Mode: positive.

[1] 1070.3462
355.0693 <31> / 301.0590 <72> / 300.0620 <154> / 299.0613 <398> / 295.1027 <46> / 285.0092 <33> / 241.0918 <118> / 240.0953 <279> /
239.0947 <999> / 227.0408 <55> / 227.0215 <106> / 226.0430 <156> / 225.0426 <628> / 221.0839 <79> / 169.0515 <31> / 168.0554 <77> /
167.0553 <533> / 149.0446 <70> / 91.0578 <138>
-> Reads as siloxane background ion. (p = 0.95). Elutes at 607 s.

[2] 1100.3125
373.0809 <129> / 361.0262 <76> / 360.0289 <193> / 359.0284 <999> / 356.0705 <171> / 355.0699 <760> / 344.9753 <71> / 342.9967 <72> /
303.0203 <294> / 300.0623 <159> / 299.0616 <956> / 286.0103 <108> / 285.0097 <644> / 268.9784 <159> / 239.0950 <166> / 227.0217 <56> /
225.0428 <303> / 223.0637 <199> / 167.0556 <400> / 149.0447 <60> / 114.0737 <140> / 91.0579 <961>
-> Reads as siloxane background ion. (p = 0.95). Elutes at 649 s.

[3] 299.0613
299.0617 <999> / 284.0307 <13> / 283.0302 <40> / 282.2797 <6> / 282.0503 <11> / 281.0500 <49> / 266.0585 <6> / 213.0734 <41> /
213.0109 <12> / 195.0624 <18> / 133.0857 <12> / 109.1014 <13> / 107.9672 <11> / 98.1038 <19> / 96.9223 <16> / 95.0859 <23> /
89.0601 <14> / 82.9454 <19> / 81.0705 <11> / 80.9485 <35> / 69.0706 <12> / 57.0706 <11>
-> Small ions: 95.0859 C7H11+, 89.0601 C4H9O2+, 81.0705 C6H9+, 69.0706 C5H9+, 57.0706 C4H9+. Elutes at 657 s.

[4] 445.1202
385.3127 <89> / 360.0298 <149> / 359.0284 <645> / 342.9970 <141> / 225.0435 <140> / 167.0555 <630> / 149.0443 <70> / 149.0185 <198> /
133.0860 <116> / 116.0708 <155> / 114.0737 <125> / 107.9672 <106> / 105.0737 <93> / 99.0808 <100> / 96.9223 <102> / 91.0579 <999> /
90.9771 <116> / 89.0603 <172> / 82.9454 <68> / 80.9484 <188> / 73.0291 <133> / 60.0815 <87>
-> Small ions: 116.0708 C5H10NO2+, 99.0808 C6H11O+, 89.0603 C4H9O2+, 73.0291 C3H5O2+, 60.0815 C3H10N+. Elutes at 701 s.

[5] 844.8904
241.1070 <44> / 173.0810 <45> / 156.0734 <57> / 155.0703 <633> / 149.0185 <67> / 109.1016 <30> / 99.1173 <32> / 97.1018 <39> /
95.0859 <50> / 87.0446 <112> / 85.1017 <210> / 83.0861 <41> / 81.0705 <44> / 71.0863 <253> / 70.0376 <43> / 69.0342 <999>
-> Small ions: 87.0446 C4H7O2+, 85.1017 C6H13+, 71.0863 C5H11+, 69.0342 C4H5O+. Elutes at 774 s.

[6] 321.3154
321.3150 <568> = C22H41O+ (precursor) / 303.3046 <368> = C22H39+ / 299.0619 <312> / 226.0577 <343> / 184.9859 <225> / 149.1325 <232> = C11H17+ / 149.0186 <650> / 135.1169 <416> = C10H15+ /
123.1170 <360> / 121.1015 <384> = C9H13+ / 111.1171 <598> = C8H15+ / 109.1015 <697> = C8H13+ / 97.1017 <999> = C7H13+ / 95.0860 <891> = C7H11+ / 85.1019 <188> = C6H13+ / 83.0862 <912> = C6H11+ /
81.0705 <599> = C6H9+ / 80.9485 <263> / 71.0863 <315> = C5H11+ / 69.0706 <648> = C5H9+ / 67.0550 <235> = C5H7+ / 57.0707 <241> = C4H9+
-> Ion formula C22H41O+; adduct and structure open. This scan alone may not settle the call. (p = 0.96). Elutes at 778 s.

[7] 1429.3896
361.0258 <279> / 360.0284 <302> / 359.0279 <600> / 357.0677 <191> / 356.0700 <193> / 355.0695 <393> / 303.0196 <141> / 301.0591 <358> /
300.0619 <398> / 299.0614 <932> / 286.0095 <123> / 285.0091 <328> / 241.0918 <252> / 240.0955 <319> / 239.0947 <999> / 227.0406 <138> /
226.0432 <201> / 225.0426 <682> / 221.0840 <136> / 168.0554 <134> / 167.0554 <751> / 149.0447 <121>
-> Reads as siloxane background ion. (p = 0.95). Elutes at 919 s.

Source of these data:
Instrument: Q Exactive Plus
Run details: run type: pooled QC
Title: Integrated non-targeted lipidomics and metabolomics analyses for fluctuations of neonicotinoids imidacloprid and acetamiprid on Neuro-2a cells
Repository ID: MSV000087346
